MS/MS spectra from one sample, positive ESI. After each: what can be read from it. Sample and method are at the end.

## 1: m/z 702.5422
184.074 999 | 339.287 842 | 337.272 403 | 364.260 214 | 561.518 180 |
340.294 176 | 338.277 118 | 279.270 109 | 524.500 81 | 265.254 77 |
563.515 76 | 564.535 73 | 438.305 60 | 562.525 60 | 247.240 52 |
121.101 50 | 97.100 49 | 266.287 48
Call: The ion is C39H77NO7P+. Class: Glycerophospholipids. A better scan would help confirm this. Estimated probability 0.97. Eluted at 602 s.
Assigned peaks: 97.100: C7H13+ | 121.101: C9H13+ | 337.272: C21H37O3+ | 364.260: C18H39NO4P+ | 563.515: C33H72O4P+ | 564.535: C36H70NO3+

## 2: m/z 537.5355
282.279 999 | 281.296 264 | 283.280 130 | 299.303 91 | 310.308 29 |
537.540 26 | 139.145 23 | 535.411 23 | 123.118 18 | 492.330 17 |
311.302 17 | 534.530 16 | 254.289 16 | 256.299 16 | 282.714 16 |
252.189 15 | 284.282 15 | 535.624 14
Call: [M+H]+ of C34H68N2O2; a weak lead is N-[2-(hexadecanoylamino)ethyl]hexadecanamide, CCCCCCCCCCCCCCCC(=O)NCCNC(=O)CCCCCCCCCCCCCCC or something close to it. Class: Fatty Acyls. A better scan would help confirm this. Estimated probability 0.53. Eluted at 603 s.
Candidates for C34H68N2O2 [M+H]+, with the chance of each: N-[2-(hexadecanoylamino)ethyl]hexadecanamide, CCCCCCCCCCCCCCCC(=O)NCCNC(=O)CCCCCCCCCCCCCCC: 0.53 | not listed: 0.47
Assigned peaks: 281.296: C18H37N2+ | 282.279: C18H36NO+ | 537.540: precursor

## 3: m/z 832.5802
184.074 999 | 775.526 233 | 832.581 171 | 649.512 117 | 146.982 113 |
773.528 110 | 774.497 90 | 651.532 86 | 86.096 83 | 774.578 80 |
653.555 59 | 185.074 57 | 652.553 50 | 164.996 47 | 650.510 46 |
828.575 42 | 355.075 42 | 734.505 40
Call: Probably PC 40:7, C48H82NO8P, as [M+H]+. Estimated probability 0.74. Eluted at 606 s.
Assigned peaks: 86.096: C5H12N+ | 774.578: C46H81NO6P+ (C2H2O2 lost) | 775.526: C45H76O8P+ (C3H7N lost) | 832.581: precursor

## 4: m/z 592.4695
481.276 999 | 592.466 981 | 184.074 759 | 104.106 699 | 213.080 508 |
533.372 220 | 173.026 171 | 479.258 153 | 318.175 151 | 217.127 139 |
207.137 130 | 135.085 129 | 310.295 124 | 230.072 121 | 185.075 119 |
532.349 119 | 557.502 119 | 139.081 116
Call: Small ions: 104.106 C5H14NO+. Eluted at 607 s.

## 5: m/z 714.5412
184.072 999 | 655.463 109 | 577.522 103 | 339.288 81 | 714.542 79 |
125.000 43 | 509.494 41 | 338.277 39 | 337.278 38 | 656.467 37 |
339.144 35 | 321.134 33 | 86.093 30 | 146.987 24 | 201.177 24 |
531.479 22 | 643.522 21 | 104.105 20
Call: Tentative composition C40H77NO7P+. A better scan would help confirm this. Estimated probability 0.72. Eluted at 608 s.
Assigned peaks: 125.000: C2H6O4P+ | 339.288: C21H39O3+ | 509.494: C33H65O3+ | 714.542: precursor

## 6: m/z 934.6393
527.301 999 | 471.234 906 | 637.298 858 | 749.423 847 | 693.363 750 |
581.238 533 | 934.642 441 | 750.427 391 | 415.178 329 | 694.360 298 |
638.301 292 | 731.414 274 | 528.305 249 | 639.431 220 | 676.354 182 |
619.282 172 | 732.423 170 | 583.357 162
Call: Tentative composition C56H88NO10+. Another ion of the same compound would help confirm this. Estimated probability 0.73. Eluted at 610 s.
Assigned peaks: 415.178: C26H25NO4+• | 527.301: C31H43O7+ | 581.238: C32H37O10+ | 637.298: C36H45O10+ | 693.363: C40H53O10+ | 694.360: C39H52NO10+ | 732.423: C44H60O9+• | 749.423: C44H61O10+ | 934.642: precursor

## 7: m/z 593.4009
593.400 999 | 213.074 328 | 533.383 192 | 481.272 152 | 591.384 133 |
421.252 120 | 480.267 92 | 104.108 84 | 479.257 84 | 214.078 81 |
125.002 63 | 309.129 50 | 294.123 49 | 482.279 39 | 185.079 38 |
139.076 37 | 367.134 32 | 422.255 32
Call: Tentatively tris(2-ethylhexyl) 2-acetyloxypropane-1,2,3-tricarboxylate, CCCCC(CC)COC(=O)CC(CC(=O)OCC(CC)CCCC)(OC(C)=O)C(=O)OCC(CC)CCCC (C32H58O8, [M+Na]+). Estimated probability 0.51. Eluted at 610 s.
Candidates for C32H58O8 [M+Na]+, with the chance of each: tris(2-ethylhexyl) 2-acetyloxypropane-1,2,3-tricarboxylate, CCCCC(CC)COC(=O)CC(CC(=O)OCC(CC)CCCC)(OC(C)=O)C(=O)OCC(CC)CCCC: 0.51 | CC(=O)OC(CC(=O)OCCCCCC(C)C)(CC(=O)OCCCCCC(C)C)C(=O)OCCCCCC(C)C: 0.06 | not listed: 0.43
Assigned peaks: 139.076: C8H11O2+ | 185.079: C7H14NaO4+ | 213.074: C8H14NaO5+ | 309.129: C14H22NaO6+ | 367.134: C16H24NaO8+ | 480.267: C24H41NaO8+• | 593.400: precursor

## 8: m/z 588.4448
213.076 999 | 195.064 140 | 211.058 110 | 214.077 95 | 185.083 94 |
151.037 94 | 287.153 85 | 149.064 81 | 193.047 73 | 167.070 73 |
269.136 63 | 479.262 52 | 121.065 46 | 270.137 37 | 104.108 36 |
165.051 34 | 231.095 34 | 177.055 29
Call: Tentatively tris(2-ethylhexyl) 2-acetyloxypropane-1,2,3-tricarboxylate, CCCCC(CC)COC(=O)CC(CC(=O)OCC(CC)CCCC)(OC(C)=O)C(=O)OCC(CC)CCCC (C32H58O8, [M+NH4]+). Another ion of the same compound would help confirm this. Estimated probability 0.52. Eluted at 610 s.
Assigned peaks: 121.065: C8H9O+ | 167.070: C9H11O3+ | 213.076: C10H13O5+

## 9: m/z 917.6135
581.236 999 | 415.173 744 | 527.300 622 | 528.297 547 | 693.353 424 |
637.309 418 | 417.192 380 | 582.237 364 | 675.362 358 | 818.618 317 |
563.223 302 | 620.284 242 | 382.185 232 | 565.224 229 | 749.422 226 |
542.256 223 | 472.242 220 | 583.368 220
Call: Tentative composition C56H85O10+. A better scan would help confirm this. Eluted at 611 s.

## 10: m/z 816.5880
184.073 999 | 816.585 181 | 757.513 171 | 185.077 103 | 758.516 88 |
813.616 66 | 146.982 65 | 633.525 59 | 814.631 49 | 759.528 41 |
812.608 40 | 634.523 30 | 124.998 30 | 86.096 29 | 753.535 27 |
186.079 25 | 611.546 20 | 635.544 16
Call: Tentative composition C46H84NNaO7P+. Class: Glycerophospholipids. Estimated probability 0.85. Eluted at 617 s.
Assigned peaks: 146.982: C2H5NaO4P+ | 633.525: C43H69O3+ | 757.513: C43H75NaO7P+ (C3H9N lost) | 759.528: C43H77NaO7P+ (C3H7N lost) | 816.585: precursor

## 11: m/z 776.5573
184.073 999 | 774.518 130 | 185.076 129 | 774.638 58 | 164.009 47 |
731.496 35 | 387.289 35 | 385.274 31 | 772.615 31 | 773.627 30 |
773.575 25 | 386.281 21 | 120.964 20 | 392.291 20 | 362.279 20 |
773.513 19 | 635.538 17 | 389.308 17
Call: Tentative composition C45H79NO7P+. Class: Glycerophospholipids. Estimated probability 0.64. Eluted at 620 s.

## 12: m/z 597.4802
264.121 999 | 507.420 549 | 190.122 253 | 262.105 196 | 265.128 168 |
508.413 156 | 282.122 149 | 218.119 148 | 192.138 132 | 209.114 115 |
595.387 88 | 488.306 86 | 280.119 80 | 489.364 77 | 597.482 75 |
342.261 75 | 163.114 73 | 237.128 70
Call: Tentative composition C34H65N2O6+. Another ion of the same compound would help confirm this. Estimated probability 0.69. Eluted at 620 s.
Assigned peaks: 190.122: C12H16NO+ | 192.138: C12H18NO+ | 237.128: C17H17O+ | 264.121: C14H18NO4+ | 280.119: C14H18NO5+ | 508.413: C34H54NO2+ (H11NO4 lost) | 597.482: precursor

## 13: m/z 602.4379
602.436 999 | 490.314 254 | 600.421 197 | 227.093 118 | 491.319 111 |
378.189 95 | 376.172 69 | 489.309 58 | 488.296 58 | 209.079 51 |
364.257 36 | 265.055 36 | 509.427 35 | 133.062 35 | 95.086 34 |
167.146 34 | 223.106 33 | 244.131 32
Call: Tentative composition C34H61NNaO6+. Estimated probability 0.77. Eluted at 621 s.
Assigned peaks: 95.086: C7H11+ | 133.062: C7H10NaO+ | 209.079: C9H14NaO4+ | 244.131: C13H19NNaO2+ | 265.055: C10H12NNaO6+• | 376.172: C18H27NNaO6+ | 378.189: C18H29NNaO6+ | 488.296: C26H43NNaO6+ | 490.314: C26H45NNaO6+ | 602.436: precursor

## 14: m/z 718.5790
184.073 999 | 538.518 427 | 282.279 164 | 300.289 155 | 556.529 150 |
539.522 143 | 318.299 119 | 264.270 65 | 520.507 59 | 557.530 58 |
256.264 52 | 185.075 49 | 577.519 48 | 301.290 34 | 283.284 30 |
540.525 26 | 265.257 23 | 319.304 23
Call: Mass differences fit C6H10O5 to 556.529, C6H12O6 to 538.518. Eluted at 628 s.

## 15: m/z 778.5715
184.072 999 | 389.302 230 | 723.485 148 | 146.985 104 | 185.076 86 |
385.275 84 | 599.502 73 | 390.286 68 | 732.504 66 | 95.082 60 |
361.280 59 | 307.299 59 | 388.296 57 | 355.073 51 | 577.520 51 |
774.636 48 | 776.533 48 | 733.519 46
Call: Tentative composition C45H81NO7P+. Class: Glycerophospholipids. Estimated probability 0.74. Eluted at 630 s.
Assigned peaks: 307.299: C21H39O+ | 388.296: C21H43NO3P+ | 577.520: C37H69O4+ | 599.502: C39H67O4+ | 733.519: C43H74O7P+ (C2H7N lost)

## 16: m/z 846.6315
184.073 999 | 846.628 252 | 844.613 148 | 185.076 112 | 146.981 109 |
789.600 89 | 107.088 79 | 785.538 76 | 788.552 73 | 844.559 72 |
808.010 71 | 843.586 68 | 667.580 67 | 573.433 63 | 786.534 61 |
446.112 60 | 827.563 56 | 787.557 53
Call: Tentatively the lipid PC O-42:7 (C50H88NO7P, [M+H]+). A better scan would help confirm this. Estimated probability 0.69. Eluted at 631 s.

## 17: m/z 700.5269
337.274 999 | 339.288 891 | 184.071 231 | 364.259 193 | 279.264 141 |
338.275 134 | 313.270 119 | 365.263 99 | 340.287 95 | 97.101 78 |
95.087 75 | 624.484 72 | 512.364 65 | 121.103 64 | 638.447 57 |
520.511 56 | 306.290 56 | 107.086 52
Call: Likely formula C39H74NO7P ([M+H]+, ion C39H75NO7P+). Class: Glycerophospholipids. Estimated probability 0.92. Eluted at 632 s.
Assigned peaks: 97.101: C7H13+ | 337.274: C21H37O3+ | 339.288: C21H39O3+ | 364.259: C18H39NO4P+ | 520.511: C34H66NO2+

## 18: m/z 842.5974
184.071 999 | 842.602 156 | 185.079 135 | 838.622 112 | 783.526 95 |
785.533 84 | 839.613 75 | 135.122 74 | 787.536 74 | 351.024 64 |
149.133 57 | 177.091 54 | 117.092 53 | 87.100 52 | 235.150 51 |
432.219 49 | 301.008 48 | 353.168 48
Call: Tentative composition C48H86NNaO7P+. Another ion of the same compound would help confirm this. Estimated probability 0.85. Eluted at 637 s.
Assigned peaks: 117.092: C6H13O2+ | 149.133: C11H17+ | 177.091: C11H13O2+ | 185.079: C7H14NaO4+ | 353.168: C13H31NaO7P+ | 783.526: C45H77NaO7P+ (C3H9N lost) | 842.602: precursor

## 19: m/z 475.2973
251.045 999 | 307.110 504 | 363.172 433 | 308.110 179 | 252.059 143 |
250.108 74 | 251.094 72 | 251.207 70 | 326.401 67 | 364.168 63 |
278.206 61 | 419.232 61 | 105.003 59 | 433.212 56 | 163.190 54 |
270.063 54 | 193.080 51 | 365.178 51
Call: Tentatively bis(2,4-ditert-butylphenyl) hydrogen phosphate, CC(C)(C)c1ccc(OP(=O)(O)Oc2ccc(C(C)(C)C)cc2C(C)(C)C)c(C(C)(C)C)c1 (C28H43O4P, [M+H]+). Class: Organic phosphoric acids and derivatives. A better scan would help confirm this. Estimated probability 0.53. Eluted at 638 s.
Candidates for C28H43O4P [M+H]+, with the chance of each: bis(2,4-ditert-butylphenyl) hydrogen phosphate, CC(C)(C)c1ccc(OP(=O)(O)Oc2ccc(C(C)(C)C)cc2C(C)(C)C)c(C(C)(C)C)c1: 0.53 | not listed: 0.47
Assigned peaks: 251.045: C12H12O4P+ | 307.110: C16H20O4P+ | 363.172: C20H28O4P+

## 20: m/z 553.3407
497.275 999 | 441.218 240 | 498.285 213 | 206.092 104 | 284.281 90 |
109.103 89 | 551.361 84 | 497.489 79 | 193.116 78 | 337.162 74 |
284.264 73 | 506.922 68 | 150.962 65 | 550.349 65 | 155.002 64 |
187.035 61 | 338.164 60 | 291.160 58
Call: Tentative composition C32H51NaO4P+. Another ion of the same compound would help confirm this. Eluted at 638 s.

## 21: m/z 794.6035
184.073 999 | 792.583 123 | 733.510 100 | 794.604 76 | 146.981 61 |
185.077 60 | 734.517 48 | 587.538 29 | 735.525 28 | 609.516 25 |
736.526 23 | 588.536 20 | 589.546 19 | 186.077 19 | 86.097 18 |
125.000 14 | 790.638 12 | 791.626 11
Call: Tentative composition C46H85NO7P+. Class: Glycerophospholipids. Estimated probability 0.63. Eluted at 639 s.

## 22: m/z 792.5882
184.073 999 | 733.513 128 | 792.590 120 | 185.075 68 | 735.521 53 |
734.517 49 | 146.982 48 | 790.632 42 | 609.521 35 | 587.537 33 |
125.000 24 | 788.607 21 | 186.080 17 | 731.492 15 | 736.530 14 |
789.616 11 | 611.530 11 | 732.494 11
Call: Tentatively the lipid PC O-38:6 (C46H82NO7P, [M+H]+). A better scan would help confirm this. Estimated probability 0.67. Eluted at 642 s.
Assigned peaks: 733.513: C43H74O7P+ (C3H9N lost) | 792.590: precursor

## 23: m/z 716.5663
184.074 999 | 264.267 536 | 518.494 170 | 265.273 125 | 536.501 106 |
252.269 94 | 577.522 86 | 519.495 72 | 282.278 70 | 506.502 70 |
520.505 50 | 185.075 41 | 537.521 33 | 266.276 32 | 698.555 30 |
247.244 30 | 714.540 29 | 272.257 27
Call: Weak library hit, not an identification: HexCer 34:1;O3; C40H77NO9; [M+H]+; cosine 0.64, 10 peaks. Eluted at 642 s.

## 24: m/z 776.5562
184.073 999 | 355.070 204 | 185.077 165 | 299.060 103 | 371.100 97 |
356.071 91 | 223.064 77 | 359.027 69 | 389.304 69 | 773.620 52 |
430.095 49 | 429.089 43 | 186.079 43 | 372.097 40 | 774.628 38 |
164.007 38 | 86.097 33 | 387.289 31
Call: Tentative composition C45H79NO7P+. Eluted at 644 s.
Assigned peaks: 389.304: C25H41O3+

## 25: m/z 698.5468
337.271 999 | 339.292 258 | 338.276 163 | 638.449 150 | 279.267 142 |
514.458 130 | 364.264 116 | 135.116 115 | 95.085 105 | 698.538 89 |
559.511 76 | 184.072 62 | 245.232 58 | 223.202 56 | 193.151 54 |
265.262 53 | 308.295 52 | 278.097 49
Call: Tentative composition C40H77NO6P+. Eluted at 644 s.

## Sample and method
Source: Homo sapiens
Mass spectrometer: maXis
Study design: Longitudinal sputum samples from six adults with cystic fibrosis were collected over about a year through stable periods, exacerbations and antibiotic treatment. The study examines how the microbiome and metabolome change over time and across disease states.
Material: sputum
Method: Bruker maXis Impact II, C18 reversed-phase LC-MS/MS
Clinical group: cystic fibrosis
Extract: ethyl acetate and methanol
Project: Longitudinal CF Sputum Samples
